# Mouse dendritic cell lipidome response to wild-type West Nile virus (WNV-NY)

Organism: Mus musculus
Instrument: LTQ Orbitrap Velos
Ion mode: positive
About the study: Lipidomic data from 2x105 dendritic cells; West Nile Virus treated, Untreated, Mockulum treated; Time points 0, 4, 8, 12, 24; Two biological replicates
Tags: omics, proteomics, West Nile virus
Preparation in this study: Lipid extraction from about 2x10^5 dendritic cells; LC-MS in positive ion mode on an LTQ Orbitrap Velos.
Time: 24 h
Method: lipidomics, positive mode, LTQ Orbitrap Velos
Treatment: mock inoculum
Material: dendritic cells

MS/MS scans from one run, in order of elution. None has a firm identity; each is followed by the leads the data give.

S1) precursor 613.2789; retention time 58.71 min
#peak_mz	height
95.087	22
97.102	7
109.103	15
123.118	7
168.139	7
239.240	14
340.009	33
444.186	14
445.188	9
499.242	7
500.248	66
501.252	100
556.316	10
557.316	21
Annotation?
By mass alone: 123.118 C9H15+, 109.103 C8H13+, 97.102 C7H13+, 95.087 C7H11+. No formula scored well. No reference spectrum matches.

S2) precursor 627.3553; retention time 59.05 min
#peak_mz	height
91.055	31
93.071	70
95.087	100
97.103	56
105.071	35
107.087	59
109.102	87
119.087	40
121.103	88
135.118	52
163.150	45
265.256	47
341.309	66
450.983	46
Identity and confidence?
By mass alone: 163.150 C12H19+, 135.118 C10H15+, 121.103 C9H13+, 119.087 C9H11+, 109.102 C8H13+, 107.087 C8H11+, 105.071 C8H9+, 97.103 C7H13+, 95.087 C7H11+, 93.071 C7H9+, 91.055 C7H7+. Often a marker: 91.055 (benzyl or tropylium); isomers are possible. No formula scored well. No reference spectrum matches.

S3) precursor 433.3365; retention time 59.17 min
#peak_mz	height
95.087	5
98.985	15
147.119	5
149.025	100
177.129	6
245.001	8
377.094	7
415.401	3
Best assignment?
By mass alone: 147.119 C11H15+. Ranked ion formulas (unconfirmed): C27H45O4+ (51% of fragment height). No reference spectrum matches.

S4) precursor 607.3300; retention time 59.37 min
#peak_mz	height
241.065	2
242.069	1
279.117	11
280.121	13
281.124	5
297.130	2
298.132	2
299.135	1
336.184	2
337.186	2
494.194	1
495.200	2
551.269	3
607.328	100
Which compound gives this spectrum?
Neutral losses: C4H8 to 551.269. No formula scored well. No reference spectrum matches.

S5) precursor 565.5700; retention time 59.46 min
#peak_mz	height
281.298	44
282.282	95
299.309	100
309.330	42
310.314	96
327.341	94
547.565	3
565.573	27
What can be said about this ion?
Likely N-[2-(hexadecanoylamino)ethyl]octadecanamide, CCCCCCCCCCCCCCCCCC(=O)NCCNC(=O)CCCCCCCCCCCCCCC or a close isomer (C36H72N2O2, [M+H]+). Class: Fatty Acyls.
Structure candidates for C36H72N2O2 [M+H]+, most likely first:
  N-[2-(hexadecanoylamino)ethyl]octadecanamide, CCCCCCCCCCCCCCCCCC(=O)NCCNC(=O)CCCCCCCCCCCCCCC: 0.73
  none of these: 0.27
Annotated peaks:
  565.573 = precursor
  327.341 = C20H43N2O+
  310.314 = C20H40NO+
  309.330 = C20H41N2+
  299.309 = C18H39N2O+
  282.282 = C18H36NO+
  281.298 = C18H37N2+

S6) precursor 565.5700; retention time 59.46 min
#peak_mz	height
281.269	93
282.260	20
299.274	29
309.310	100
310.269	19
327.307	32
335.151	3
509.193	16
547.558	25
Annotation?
The ion is C36H73N2O2+. A better scan would help confirm this. Much of the strong signal is not assigned to this ion.

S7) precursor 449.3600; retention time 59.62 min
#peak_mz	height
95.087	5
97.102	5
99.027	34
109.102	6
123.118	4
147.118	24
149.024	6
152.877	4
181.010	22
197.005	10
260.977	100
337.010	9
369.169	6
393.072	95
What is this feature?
By mass alone: 147.118 C11H15+, 109.102 C8H13+, 97.102 C7H13+. No formula scored well. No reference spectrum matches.

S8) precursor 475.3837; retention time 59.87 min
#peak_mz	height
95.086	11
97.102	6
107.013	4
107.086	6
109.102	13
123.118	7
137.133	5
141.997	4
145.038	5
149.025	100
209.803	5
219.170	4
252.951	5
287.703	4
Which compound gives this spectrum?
C30H51O4+; most likely C30H50O4 as [M+H]+. No structure assigned. Class: Benzene and substituted derivatives.
Structure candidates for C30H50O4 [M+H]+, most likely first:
  Diundecyl phthalate, CCCCCCCCCCCOC(=O)c1ccccc1C(=O)OCCCCCCCCCCC: 0.30
  bis(9-methyldecyl) benzene-1,2-dicarboxylate, CC(C)CCCCCCCCOC(=O)c1ccccc1C(=O)OCCCCCCCCC(C)C: 0.11
  2-docosoxycarbonylbenzoic acid, CCCCCCCCCCCCCCCCCCCCCCOC(=O)c1ccccc1C(=O)O: 0.08
  1-O-decyl 2-O-dodecyl benzene-1,2-dicarboxylate, CCCCCCCCCCCCOC(=O)c1ccccc1C(=O)OCCCCCCCCCC: 0.05
  diundecan-2-yl benzene-1,2-dicarboxylate, CCCCCCCCCC(C)OC(=O)c1ccccc1C(=O)OC(C)CCCCCCCCC: 0.04
  none of these: 0.42
Annotated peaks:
  149.025 = C8H5O3+
  137.133 = C10H17+
  123.118 = C9H15+
  109.102 = C8H13+
  107.086 = C8H11+
  97.102 = C7H13+
  95.086 = C7H11+
